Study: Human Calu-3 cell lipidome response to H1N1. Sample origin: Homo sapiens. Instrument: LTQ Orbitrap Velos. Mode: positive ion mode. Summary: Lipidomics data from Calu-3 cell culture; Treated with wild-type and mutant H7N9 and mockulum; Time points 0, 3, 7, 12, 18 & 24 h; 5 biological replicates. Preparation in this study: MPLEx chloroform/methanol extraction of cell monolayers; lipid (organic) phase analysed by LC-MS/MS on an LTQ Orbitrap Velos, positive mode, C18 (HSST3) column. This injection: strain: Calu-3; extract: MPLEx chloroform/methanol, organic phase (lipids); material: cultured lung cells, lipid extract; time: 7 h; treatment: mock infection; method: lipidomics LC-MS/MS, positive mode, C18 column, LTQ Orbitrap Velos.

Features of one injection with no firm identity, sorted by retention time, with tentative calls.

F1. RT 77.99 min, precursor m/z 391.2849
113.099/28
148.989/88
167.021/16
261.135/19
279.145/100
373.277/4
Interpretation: Best ion formula, uncertain: C24H39O4+. Another ion of the same compound would help confirm this. Some main peaks are unassigned, so the spectrum may be mixed.

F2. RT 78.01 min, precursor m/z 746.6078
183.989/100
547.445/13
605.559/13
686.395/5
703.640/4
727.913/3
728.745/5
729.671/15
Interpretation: Best ion formula, uncertain: C42H85NO7P+. This scan alone may not settle the call.

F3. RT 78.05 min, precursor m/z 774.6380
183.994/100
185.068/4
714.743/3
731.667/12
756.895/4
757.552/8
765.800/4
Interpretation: Best ion formula, uncertain: C44H89NO7P+. This scan alone may not settle the call.

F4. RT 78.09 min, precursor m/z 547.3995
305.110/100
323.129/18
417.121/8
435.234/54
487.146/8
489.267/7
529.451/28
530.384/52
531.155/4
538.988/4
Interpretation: Composition C33H55O6+; not identified further. This scan alone may not settle the call. Some main peaks are unassigned, so the spectrum may be mixed.

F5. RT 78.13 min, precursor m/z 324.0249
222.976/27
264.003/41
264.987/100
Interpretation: Reads as inorganic or metal-containing ion. This scan alone may not settle the call. (p = 0.78)

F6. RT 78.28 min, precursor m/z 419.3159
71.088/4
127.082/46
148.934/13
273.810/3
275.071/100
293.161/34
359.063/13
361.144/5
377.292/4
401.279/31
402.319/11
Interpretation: Best ion formula, uncertain: C26H43O4+. This scan alone may not settle the call. Some main peaks are unassigned, so the spectrum may be mixed.

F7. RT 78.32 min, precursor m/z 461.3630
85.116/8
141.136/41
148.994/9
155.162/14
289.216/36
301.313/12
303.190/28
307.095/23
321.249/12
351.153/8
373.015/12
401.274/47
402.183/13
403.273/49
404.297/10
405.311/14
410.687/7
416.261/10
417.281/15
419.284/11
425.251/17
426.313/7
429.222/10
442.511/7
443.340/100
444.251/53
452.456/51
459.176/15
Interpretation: Best ion formula, uncertain: C29H49O4+. This scan alone may not settle the call. Some main peaks are unassigned, so the spectrum may be mixed.

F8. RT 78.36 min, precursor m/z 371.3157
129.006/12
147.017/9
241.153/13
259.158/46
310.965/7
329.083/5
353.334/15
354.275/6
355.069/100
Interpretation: Composition C22H43O4+; not identified further. This scan alone may not settle the call. Some main peaks are unassigned, so the spectrum may be mixed.
